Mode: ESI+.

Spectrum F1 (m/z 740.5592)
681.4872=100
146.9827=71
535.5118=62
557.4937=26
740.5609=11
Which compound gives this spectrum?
Tentatively the lipid PC O-32:1 (C40H80NO7P, [M+Na]+). Retention 19.9 min.
Assigned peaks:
740.5609 = precursor
681.4872 = C37H71NaO7P+ loss of C3H9N
535.5118 = C35H67O3+
146.9827 = C2H5NaO4P+

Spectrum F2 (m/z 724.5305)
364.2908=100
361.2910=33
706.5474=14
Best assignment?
The ion is C41H75NO7P+. A better scan would help confirm this. Retention 20.4 min.
Assigned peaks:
361.2910 = C27H37+

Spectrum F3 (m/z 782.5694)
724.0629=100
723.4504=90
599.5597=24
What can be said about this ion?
Ion formula probably C42H82NNaO8P+. A better scan would help confirm this. Some main peaks are unassigned, so the spectrum may be mixed. Retention 20.7 min.

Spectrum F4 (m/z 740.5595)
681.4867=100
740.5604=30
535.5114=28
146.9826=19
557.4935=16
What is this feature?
Tentatively the lipid PC O-32:1 (C40H80NO7P, [M+Na]+). Retention 20.2 min.
Assigned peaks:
740.5604 = precursor
681.4867 = C37H71NaO7P+ loss of C3H9N
535.5114 = C35H67O3+
146.9826 = C2H5NaO4P+

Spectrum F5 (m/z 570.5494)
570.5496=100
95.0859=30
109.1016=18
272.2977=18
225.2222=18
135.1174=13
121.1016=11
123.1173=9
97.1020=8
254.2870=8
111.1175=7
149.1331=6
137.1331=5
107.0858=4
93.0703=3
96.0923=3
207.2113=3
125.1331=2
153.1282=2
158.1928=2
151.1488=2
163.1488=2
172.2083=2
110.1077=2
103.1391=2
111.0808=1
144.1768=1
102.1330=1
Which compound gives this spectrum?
Low-mass fragments fit 163.1488 C12H19+, 153.1282 C10H17O+, 151.1488 C11H19+, 149.1331 C11H17+, 137.1331 C10H17+, 135.1174 C10H15+, 125.1331 C9H17+, 123.1173 C9H15+, 121.1016 C9H13+, 111.1175 C8H15+, 109.1016 C8H13+, 107.0858 C8H11+, 97.1020 C7H13+, 95.0859 C7H11+, 93.0703 C7H9+. Formula: undetermined. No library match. Retention 20.0 min.

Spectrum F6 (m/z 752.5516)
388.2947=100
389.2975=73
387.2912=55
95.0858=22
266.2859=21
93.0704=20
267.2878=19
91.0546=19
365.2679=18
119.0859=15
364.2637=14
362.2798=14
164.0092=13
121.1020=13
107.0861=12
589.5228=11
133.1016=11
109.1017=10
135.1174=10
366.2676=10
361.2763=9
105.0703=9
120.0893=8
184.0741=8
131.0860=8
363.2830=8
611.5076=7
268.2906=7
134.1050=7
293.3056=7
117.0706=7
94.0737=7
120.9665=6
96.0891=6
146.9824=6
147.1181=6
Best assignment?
Low-mass fragments fit 147.1181 C11H15+, 135.1174 C10H15+, 133.1016 C10H13+, 131.0860 C10H11+, 121.1020 C9H13+, 119.0859 C9H11+, 117.0706 C9H9+, 109.1017 C8H13+, 107.0861 C8H11+, 105.0703 C8H9+, 95.0858 C7H11+, 93.0704 C7H9+, 91.0546 C7H7+. Commonly read as 91.0546 (benzyl or tropylium), though other structures fit. Formula: undetermined. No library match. Retention 20.4 min.

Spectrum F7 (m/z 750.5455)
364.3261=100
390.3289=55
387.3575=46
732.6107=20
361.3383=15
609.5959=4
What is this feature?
Ion formula probably C43H77NO7P+. A better scan would help confirm this. Retention 20.4 min.

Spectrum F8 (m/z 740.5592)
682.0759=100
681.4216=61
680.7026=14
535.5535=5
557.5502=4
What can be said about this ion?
Ion formula probably C40H80NNaO7P+. A better scan would help confirm this. Some main peaks are unassigned, so the spectrum may be mixed. Retention 19.9 min.

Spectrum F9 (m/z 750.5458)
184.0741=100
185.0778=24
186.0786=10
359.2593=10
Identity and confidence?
Ion formula probably C43H77NO7P+. Class: Glycerophospholipids. Retention 20.9 min.
Assigned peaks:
359.2593 = C23H35O3+
184.0741 = C5H15NO4P+

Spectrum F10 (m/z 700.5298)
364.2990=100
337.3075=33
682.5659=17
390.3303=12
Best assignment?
Ion formula probably C39H75NO7P+. Class: Glycerophospholipids. Retention 20.6 min.
Assigned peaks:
364.2990 = C19H43NO3P+

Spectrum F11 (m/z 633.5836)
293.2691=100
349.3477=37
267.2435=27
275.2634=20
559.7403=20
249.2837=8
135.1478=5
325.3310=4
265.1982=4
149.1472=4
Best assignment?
Ion formula probably C41H77O4+. A better scan would help confirm this. Some main peaks are unassigned, so the spectrum may be mixed. Retention 20.5 min.

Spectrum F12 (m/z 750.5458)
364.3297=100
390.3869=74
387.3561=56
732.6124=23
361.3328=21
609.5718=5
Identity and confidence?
Ion formula probably C43H77NO7P+. A better scan would help confirm this. Some main peaks are unassigned, so the spectrum may be mixed. Retention 20.5 min.

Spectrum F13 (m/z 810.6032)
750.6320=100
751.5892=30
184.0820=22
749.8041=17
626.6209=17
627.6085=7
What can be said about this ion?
Ion formula probably C46H85NO8P+. Some main peaks are unassigned, so the spectrum may be mixed. Retention 20.9 min.

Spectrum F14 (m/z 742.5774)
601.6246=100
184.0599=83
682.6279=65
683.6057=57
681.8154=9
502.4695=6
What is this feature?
Ion formula probably C42H81NO7P+. A better scan would help confirm this. Some main peaks are unassigned, so the spectrum may be mixed. Retention 20.3 min.

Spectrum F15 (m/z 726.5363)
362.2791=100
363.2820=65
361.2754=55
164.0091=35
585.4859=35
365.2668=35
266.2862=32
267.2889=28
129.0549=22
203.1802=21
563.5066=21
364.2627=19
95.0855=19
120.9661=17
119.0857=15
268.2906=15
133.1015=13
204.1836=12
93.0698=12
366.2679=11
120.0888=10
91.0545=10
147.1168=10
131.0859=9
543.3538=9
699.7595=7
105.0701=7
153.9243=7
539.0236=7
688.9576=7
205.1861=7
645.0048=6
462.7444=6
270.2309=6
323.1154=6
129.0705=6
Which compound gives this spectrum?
The ion is C41H75NO7P+. Class: Glycerophospholipids. The selected precursor is its M+2 isotope peak. Retention 20.3 min.

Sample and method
Source: Homo sapiens
Mass spectrometer: LTQ Orbitrap Velos
Sample: treatment: viral protein M plasmid; strain: HEK293T; material: cells; time: 48 h
Data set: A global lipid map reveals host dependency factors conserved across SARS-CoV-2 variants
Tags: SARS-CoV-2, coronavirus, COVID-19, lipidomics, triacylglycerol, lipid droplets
